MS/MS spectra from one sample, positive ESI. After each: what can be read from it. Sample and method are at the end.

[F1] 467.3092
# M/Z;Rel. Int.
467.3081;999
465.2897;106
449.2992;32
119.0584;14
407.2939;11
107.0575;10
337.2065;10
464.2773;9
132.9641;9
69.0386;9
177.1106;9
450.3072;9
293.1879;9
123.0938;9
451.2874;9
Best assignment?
Precursor loses H2O to 449.2992. Formula candidates: C30H44O2P+ 0.24. It comes off at 5.5 min.

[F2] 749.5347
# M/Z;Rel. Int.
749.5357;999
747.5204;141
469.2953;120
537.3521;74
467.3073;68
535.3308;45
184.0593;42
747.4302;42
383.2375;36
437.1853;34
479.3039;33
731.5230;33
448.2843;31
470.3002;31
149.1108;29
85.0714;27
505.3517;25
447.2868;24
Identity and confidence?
Ion formula probably C45H74NaO7+. It comes off at 5.5 min.

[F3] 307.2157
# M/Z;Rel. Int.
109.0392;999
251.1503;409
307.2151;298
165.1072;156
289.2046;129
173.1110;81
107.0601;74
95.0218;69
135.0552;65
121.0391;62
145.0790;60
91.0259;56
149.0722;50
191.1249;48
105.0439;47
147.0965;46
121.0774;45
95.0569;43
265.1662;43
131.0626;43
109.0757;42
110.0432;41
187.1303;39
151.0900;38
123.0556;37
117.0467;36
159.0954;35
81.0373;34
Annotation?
Precursor loses H2O to 289.2046. Small ions: 107.0601 C6H7N2+. It comes off at 5.6 min.

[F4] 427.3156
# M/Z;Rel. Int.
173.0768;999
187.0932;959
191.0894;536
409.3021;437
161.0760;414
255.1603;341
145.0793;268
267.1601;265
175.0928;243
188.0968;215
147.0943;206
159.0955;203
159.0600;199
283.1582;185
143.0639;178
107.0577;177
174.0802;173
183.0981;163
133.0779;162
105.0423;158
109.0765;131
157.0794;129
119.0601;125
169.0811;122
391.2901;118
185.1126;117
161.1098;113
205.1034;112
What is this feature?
Small ions: 119.0601 C7H7N2+, 109.0765 C6H9N2+. It comes off at 5.7 min.

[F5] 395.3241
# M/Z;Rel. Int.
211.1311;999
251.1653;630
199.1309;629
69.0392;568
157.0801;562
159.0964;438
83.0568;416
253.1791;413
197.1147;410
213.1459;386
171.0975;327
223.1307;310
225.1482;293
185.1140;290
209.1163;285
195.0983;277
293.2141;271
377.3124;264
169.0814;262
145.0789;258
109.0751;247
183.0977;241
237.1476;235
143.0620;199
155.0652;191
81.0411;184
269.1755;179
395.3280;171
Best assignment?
Precursor loses H2O to 377.3124. It comes off at 5.9 min.

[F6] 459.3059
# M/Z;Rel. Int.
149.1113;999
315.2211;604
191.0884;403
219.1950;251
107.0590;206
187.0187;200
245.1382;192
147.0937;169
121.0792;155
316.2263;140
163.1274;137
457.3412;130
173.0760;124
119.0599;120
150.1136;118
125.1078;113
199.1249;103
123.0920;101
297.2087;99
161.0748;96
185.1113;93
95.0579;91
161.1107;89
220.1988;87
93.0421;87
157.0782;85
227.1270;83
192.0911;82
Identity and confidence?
Small ions: 125.1078 C7H13N2+, 123.0920 C7H11N2+, 119.0599 C7H7N2+. It comes off at 6.0 min.

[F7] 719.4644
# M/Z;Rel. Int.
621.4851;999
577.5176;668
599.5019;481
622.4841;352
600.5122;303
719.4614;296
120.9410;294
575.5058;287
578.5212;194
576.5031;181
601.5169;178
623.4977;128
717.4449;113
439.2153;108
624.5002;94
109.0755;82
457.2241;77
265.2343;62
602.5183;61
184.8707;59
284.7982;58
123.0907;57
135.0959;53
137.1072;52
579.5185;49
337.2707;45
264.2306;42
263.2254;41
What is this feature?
Probably PA 36:4, C39H69O8P, as [M+Na]+. This scan alone may not settle the call. (p = 0.87). It comes off at 6.8 min.
Peaks: 719.4614 C39H69NaO8P+ precursor | 623.4977 C39H68NaO4+ (loss of HO4P) | 621.4851 C39H66NaO4+ (loss of H3PO4) | 599.5019 C37H68NaO4+ | 577.5176 C37H69O4+ | 575.5058 C37H67O4+ | 337.2707 C19H38NaO3+

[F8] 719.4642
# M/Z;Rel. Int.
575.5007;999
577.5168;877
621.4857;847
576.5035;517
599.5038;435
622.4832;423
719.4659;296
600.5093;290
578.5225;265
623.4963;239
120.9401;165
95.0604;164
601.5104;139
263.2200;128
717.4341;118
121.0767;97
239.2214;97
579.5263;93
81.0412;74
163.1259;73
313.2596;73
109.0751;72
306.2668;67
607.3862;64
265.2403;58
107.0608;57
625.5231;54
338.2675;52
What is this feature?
Ion formula probably C39H69NaO8P+. Likely class: Glycerophospholipids. This scan alone may not settle the call. (p = 0.88). It comes off at 6.9 min.
Peaks: 719.4659 C39H69NaO8P+ precursor | 621.4857 C39H66NaO4+ (loss of H3PO4) | 599.5038 C37H68NaO4+ | 577.5168 C37H69O4+

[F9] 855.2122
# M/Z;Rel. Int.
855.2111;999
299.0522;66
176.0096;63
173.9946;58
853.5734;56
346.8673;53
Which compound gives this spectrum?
Ion formula probably C42H40NaO18+. (p = 0.59). It comes off at 7.7 min.
Peaks: 855.2111 C42H40NaO18+ precursor | 299.0522 C14H12NaO6+

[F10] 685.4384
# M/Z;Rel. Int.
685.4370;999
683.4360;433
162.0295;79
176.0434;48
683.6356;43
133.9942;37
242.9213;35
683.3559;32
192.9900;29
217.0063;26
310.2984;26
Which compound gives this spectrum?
Ion formula probably C42H63NaO4P+. Another ion of the same compound would help confirm this. It comes off at 8.4 min.

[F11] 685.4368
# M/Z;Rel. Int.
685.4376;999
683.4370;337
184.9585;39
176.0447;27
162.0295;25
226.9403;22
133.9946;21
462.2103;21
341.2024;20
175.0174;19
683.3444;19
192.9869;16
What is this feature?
Ion formula probably C42H63NaO4P+. Another ion of the same compound would help confirm this. It comes off at 8.4 min.

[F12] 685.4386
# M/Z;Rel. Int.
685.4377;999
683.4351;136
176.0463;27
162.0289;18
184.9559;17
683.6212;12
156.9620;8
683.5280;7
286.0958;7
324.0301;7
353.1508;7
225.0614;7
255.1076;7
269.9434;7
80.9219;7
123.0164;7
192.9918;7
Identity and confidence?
Ion formula probably C42H63NaO4P+. Another ion of the same compound would help confirm this. It comes off at 8.4 min.

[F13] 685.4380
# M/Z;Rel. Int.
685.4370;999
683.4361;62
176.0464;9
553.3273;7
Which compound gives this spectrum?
The ion is C42H63NaO4P+. Another ion of the same compound would help confirm this. It comes off at 8.5 min.

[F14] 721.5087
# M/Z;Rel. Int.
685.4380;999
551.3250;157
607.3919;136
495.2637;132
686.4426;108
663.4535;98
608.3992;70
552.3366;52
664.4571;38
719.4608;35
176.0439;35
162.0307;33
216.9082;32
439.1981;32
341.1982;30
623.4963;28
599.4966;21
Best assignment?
Ion formula probably C44H70N2O4P+. Another ion of the same compound would help confirm this. Some main peaks are unassigned, so the spectrum may be mixed. It comes off at 8.5 min.

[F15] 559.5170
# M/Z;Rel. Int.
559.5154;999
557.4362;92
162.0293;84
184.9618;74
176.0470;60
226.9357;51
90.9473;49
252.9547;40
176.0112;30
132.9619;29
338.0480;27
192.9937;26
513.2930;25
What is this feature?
Likely inorganic or metal-containing ion. This scan alone may not settle the call. (p = 0.76). It comes off at 8.6 min.

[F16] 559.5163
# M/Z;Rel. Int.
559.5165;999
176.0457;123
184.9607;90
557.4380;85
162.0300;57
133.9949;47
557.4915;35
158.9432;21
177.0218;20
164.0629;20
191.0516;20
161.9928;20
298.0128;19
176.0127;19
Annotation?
Likely inorganic or metal-containing ion. This scan alone may not settle the call. (p = 0.78). It comes off at 8.6 min.

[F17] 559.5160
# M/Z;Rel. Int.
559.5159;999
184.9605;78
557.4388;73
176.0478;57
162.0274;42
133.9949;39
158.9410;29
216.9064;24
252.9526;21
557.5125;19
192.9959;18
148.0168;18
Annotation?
Likely inorganic or metal-containing ion. This scan alone may not settle the call. (p = 0.77). It comes off at 8.6 min.

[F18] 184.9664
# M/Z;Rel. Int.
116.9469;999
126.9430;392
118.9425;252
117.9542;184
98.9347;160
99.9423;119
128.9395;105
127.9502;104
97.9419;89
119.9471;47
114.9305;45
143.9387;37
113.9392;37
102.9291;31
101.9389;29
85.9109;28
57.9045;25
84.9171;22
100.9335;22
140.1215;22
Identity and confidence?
Likely inorganic or metal-containing ion. (p = 0.80). It comes off at 9.4 min.

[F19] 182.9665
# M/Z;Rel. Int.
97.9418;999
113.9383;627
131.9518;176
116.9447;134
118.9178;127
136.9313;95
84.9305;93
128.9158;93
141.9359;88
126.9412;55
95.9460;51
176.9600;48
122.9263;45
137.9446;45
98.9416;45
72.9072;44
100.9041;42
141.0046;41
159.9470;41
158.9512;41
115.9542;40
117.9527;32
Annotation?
Likely inorganic or metal-containing ion. (p = 0.80). It comes off at 9.8 min.

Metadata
Species: Clavariadelphus occidentalis
Instrument: impact HD
This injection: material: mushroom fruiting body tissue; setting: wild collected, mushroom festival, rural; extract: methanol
Data set: Mount Pisgah Mushrooms 2019 Samples
